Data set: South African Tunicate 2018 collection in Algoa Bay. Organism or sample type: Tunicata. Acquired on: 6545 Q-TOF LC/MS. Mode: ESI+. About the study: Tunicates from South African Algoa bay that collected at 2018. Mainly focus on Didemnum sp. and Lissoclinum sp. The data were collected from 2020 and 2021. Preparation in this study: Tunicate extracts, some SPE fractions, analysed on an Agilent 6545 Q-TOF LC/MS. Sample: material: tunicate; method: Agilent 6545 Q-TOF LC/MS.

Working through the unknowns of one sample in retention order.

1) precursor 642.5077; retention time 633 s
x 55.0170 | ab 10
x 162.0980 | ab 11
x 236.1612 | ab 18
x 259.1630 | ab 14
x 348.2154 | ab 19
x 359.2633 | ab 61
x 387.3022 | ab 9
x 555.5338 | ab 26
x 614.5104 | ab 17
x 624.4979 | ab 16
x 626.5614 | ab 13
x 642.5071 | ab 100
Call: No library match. No formula scored well. Neutral losses: CO to 614.5104. Fragments with one fitting formula: 55.0170 C3H3O+.

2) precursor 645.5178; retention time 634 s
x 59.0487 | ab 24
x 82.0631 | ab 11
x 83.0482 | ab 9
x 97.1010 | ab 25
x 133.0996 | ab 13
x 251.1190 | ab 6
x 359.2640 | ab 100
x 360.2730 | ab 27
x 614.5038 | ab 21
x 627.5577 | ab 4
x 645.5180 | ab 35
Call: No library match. No formula scored well. Fragments with one fitting formula: 133.0996 C10H13+, 97.1010 C7H13+, 59.0487 C3H7O+.

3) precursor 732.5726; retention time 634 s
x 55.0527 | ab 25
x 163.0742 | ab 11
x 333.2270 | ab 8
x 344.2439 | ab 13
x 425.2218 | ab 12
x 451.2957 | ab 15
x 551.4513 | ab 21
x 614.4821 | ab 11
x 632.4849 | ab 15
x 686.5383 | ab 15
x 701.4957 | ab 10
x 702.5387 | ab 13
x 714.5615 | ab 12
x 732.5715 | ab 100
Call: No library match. No formula scored well. Neutral losses: H2O to 714.5615.

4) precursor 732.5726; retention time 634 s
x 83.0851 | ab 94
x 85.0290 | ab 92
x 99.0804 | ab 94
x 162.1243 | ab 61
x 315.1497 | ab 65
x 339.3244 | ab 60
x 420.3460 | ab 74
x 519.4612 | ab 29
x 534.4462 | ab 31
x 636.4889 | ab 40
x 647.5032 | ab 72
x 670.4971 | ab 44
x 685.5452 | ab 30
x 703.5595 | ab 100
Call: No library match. No formula scored well. Fragments with one fitting formula: 99.0804 C6H11O+, 83.0851 C6H11+.

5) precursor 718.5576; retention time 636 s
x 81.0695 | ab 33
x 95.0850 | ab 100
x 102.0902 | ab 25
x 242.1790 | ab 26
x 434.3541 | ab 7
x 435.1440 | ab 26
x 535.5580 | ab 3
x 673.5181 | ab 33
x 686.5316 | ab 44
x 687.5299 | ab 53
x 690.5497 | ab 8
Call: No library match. No formula scored well. Fragments with one fitting formula: 95.0850 C7H11+, 81.0695 C6H9+.

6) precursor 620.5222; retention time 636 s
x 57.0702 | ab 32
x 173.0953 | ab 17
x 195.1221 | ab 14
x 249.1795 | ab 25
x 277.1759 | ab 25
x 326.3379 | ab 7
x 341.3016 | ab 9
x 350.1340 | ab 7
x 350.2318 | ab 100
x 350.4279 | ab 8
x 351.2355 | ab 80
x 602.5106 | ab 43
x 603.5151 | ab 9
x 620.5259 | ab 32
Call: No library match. No formula scored well. Neutral losses: H2O to 602.5106. Fragments with one fitting formula: 57.0702 C4H9+.

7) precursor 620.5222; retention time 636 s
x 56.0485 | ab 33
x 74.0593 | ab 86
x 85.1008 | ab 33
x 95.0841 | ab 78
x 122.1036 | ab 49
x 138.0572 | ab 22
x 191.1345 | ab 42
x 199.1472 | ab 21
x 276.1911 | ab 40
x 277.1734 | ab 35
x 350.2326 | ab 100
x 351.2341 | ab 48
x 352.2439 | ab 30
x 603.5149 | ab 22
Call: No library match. No formula scored well. Fragments with one fitting formula: 85.1008 C6H13+, 74.0593 C3H8NO+, 56.0485 C3H6N+.

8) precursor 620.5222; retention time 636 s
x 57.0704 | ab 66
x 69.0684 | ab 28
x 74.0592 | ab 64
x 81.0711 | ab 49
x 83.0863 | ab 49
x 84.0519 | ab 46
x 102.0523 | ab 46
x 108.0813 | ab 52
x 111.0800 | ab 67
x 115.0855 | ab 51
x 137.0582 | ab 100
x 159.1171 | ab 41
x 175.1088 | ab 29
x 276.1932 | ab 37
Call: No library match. No formula scored well. Fragments with one fitting formula: 115.0855 C5H11N2O+, 111.0800 C7H11O+, 74.0592 C3H8NO+, 57.0704 C4H9+.

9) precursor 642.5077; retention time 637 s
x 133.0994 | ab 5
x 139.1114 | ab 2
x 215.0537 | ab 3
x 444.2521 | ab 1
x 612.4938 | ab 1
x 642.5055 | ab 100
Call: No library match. No formula scored well. Neutral losses: CH2O to 612.4938. Fragments with one fitting formula: 139.1114 C9H15O+.

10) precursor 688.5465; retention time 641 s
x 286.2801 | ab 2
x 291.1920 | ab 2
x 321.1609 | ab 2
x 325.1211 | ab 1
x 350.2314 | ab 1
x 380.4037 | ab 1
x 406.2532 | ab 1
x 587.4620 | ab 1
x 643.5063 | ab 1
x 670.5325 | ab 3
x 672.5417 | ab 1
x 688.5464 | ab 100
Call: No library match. Tentative formulas, best first: C37H74N3O8+ 0.09. Neutral losses: H2O to 670.5325.

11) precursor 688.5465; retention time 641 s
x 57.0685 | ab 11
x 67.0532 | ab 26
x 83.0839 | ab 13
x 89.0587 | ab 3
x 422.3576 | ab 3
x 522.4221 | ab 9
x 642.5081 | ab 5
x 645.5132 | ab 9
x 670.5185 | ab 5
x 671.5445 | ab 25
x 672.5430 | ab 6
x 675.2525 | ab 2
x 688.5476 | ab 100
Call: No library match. No formula scored well. Fragments with one fitting formula: 89.0587 C4H9O2+, 67.0532 C5H7+.

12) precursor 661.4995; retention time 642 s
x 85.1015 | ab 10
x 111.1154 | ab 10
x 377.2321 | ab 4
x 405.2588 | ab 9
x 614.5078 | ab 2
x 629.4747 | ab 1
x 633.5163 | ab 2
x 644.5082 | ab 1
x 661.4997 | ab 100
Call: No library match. No formula scored well. Fragments with one fitting formula: 111.1154 C8H15+, 85.1015 C6H13+.

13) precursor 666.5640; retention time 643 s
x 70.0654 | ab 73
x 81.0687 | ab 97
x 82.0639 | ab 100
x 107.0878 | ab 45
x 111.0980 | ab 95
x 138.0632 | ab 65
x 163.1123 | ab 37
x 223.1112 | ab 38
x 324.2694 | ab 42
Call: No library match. No formula scored well. Fragments with one fitting formula: 82.0639 C5H8N+, 81.0687 C6H9+, 70.0654 C4H8N+.

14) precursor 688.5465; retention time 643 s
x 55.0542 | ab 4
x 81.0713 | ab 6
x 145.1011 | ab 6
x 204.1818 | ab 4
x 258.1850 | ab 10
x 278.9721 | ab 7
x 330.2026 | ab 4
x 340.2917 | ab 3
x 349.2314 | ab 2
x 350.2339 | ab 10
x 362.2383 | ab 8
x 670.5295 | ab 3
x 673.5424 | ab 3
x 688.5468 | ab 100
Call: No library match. No formula scored well. Fragments with one fitting formula: 145.1011 C11H13+, 55.0542 C4H7+.

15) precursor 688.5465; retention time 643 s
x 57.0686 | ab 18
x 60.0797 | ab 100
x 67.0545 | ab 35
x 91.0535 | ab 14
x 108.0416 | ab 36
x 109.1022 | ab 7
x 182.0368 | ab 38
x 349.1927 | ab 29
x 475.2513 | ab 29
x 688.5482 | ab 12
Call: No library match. No formula scored well. Fragments with one fitting formula: 91.0535 C7H7+, 67.0545 C5H7+, 60.0797 C3H10N+.

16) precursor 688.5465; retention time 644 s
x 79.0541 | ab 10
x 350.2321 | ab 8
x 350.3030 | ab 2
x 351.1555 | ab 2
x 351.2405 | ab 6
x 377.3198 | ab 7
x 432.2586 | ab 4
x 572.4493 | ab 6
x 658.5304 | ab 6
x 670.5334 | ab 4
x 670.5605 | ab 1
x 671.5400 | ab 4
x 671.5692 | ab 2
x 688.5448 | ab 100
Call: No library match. Tentative formulas, best first: C37H74N3O8+ 0.10. Neutral losses: H2O to 670.5334, CH2O to 658.5304. Fragments with one fitting formula: 79.0541 C6H7+.

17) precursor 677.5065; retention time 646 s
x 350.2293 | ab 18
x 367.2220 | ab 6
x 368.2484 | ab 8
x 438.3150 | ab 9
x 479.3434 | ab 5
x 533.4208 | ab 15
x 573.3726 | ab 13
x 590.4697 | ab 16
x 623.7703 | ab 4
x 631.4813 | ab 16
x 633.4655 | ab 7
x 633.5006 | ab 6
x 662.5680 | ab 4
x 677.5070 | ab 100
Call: Ion C37H70N2NaO7+, likely [M+Na]+ of C37H70N2O7; structure open. This scan alone may not settle the call. Confidence 0.90.
Annotated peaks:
- 438.3150 = C23H45NNaO5+
- 590.4697 = C34H65NNaO5+ (C3H5NO2 lost)
- 633.4655 = C36H66NaO7+ (CH4N2 lost)
- 677.5070 = C37H70N2NaO7+ (precursor)
Possible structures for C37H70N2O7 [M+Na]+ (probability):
- CC(C)CCCCCCCCCCCC(=O)OC(CCCCCCCCCCCC(C)C)CC(=O)NCC(=O)NC(CO)C(=O)O (39%)
- NAGlySer 15:0/17:0, CCCCCCCCCCCCCCC(=O)OC(CCCCCCCC)CCCCCCCC(=O)NCC(=O)NC(CO)C(=O)O (6%)
- CCCC(C)CCCCCCCCCC(CC(=O)NCC(=O)NC(CO)C(=O)O)OC(=O)CCCCCCCCCCCC(C)C (4%)
- none of these (51%)

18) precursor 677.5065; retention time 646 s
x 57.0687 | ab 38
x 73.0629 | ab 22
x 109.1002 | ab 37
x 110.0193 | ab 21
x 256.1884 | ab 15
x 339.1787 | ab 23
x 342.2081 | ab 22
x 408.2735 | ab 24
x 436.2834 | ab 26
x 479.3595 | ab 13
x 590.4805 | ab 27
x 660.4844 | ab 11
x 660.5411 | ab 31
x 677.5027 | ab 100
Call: Ion C37H70N2NaO7+, likely [M+Na]+ of C37H70N2O7; structure open. This scan alone may not settle the call. Confidence 0.89.
Annotated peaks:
- 57.0687 = C4H9+
- 109.1002 = C8H13+
- 339.1787 = C18H27O6+
- 408.2735 = C23H38NO5+
- 479.3595 = C28H49NO5+•
- 677.5027 = C37H70N2NaO7+ (precursor)
Possible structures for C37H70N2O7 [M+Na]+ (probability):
- CC(C)CCCCCCCCCCCC(=O)OC(CCCCCCCCCCCC(C)C)CC(=O)NCC(=O)NC(CO)C(=O)O (39%)
- NAGlySer 15:0/17:0, CCCCCCCCCCCCCCC(=O)OC(CCCCCCCC)CCCCCCCC(=O)NCC(=O)NC(CO)C(=O)O (6%)
- CCCC(C)CCCCCCCCCC(CC(=O)NCC(=O)NC(CO)C(=O)O)OC(=O)CCCCCCCCCCCC(C)C (4%)
- none of these (51%)

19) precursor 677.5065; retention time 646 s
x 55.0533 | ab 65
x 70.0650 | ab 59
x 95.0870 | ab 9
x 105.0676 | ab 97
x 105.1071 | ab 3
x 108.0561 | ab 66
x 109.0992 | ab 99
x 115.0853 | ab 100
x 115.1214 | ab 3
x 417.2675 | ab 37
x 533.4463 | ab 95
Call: Ion C37H70N2NaO7+, likely [M+Na]+ of C37H70N2O7; structure open. This scan alone may not settle the call. Confidence 0.87.
Annotated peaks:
- 55.0533 = C4H7+
- 70.0650 = C4H8N+
- 108.0561 = C7H8O+•
- 115.0853 = C5H11N2O+
- 533.4463 = C36H57N2O+
Possible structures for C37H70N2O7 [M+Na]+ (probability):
- CC(C)CCCCCCCCCCCC(=O)OC(CCCCCCCCCCCC(C)C)CC(=O)NCC(=O)NC(CO)C(=O)O (30%)
- NAGlySer 15:0/17:0, CCCCCCCCCCCCCCC(=O)OC(CCCCCCCC)CCCCCCCC(=O)NCC(=O)NC(CO)C(=O)O (9%)
- CCCC(C)CCCCCCCCCC(CC(=O)NCC(=O)NC(CO)C(=O)O)OC(=O)CCCCCCCCCCCC(C)C (4%)
- none of these (57%)

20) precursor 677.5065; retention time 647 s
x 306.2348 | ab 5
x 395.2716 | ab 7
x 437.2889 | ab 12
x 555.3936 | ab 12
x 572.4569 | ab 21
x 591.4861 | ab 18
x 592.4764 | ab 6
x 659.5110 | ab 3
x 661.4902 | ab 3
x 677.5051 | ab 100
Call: Ion formula C37H70N2NaO7+; adduct and structure open. This scan alone may not settle the call.

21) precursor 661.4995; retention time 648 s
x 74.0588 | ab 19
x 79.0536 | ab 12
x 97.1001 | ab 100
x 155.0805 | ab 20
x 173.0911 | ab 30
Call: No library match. Tentative formulas, best first: C35H69N2O9+ 0.34. Fragments with one fitting formula: 173.0911 C7H13N2O3+, 97.1001 C7H13+, 79.0536 C6H7+, 74.0588 C3H8NO+.

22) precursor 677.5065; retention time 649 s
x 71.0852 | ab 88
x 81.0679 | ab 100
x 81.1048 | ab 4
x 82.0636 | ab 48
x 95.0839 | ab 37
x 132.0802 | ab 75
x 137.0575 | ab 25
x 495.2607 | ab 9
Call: Ion C37H70N2NaO7+, likely [M+Na]+ of C37H70N2O7; structure open. Likely class: Carboxylic acids and derivatives. This scan alone may not settle the call. Confidence 0.85.
Annotated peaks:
- 71.0852 = C5H11+
- 132.0802 = C9H10N+
- 137.0575 = C6H10NaO2+
Possible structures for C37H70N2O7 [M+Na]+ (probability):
- CC(C)CCCCCCCCCCCC(=O)OC(CCCCCCCCCCCC(C)C)CC(=O)NCC(=O)NC(CO)C(=O)O (39%)
- NAGlySer 15:0/17:0, CCCCCCCCCCCCCCC(=O)OC(CCCCCCCC)CCCCCCCC(=O)NCC(=O)NC(CO)C(=O)O (6%)
- CCCC(C)CCCCCCCCCC(CC(=O)NCC(=O)NC(CO)C(=O)O)OC(=O)CCCCCCCCCCCC(C)C (4%)
- none of these (51%)

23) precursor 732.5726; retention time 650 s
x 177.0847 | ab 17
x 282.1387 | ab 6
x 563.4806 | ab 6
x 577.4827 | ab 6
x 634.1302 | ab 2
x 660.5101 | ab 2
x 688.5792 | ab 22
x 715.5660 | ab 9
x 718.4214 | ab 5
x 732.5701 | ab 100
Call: Ion formula probably C42H79NNaO7+. Another ion of the same compound would help confirm this. Confidence 0.73.
Annotated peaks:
- 563.4806 = C39H63O2+
- 688.5792 = C41H79NNaO5+ (CO2 lost)
- 715.5660 = C42H78NNaO6+•
- 732.5701 = C42H79NNaO7+ (precursor)

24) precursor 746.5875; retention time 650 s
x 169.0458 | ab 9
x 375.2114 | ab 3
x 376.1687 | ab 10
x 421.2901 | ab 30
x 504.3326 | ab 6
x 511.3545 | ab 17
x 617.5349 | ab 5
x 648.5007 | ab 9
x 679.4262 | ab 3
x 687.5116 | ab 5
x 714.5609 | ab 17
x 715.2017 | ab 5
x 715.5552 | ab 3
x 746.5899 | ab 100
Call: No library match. No formula scored well. Neutral losses: CH4O to 714.5609, C3H9N to 687.5116.

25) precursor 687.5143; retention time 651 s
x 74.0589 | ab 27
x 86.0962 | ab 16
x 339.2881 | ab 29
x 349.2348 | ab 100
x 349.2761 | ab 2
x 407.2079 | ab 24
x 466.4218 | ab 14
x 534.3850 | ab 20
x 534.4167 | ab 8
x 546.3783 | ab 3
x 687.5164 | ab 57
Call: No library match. No formula scored well. Fragments with one fitting formula: 86.0962 C5H12N+, 74.0589 C3H8NO+.

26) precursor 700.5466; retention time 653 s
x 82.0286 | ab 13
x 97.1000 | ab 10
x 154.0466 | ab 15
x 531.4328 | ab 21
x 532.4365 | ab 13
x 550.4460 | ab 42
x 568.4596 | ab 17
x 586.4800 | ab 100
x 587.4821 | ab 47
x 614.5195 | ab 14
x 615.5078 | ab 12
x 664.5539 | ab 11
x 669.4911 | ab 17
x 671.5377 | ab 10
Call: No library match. No formula scored well. Fragments with one fitting formula: 97.1000 C7H13+, 82.0286 C4H4NO+.

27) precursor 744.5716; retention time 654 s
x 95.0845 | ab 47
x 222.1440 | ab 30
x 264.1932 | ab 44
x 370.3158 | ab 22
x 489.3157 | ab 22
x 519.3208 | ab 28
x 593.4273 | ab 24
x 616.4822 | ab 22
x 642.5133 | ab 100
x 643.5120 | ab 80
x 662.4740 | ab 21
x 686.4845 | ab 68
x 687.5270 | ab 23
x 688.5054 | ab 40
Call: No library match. No formula scored well. Neutral losses: C4H8 to 688.5054. Fragments with one fitting formula: 95.0845 C7H11+.

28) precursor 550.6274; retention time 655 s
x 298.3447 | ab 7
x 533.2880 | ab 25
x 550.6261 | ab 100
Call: Ion formula C38H80N+; adduct and structure open. This scan alone may not settle the call.

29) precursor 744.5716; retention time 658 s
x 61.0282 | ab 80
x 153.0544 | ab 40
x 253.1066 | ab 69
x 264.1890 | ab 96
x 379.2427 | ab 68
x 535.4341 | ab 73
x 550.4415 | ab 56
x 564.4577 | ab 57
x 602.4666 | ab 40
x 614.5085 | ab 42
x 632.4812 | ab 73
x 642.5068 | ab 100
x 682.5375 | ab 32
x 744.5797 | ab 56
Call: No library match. No formula scored well. Fragments with one fitting formula: 153.0544 C8H9O3+, 61.0282 C2H5O2+.
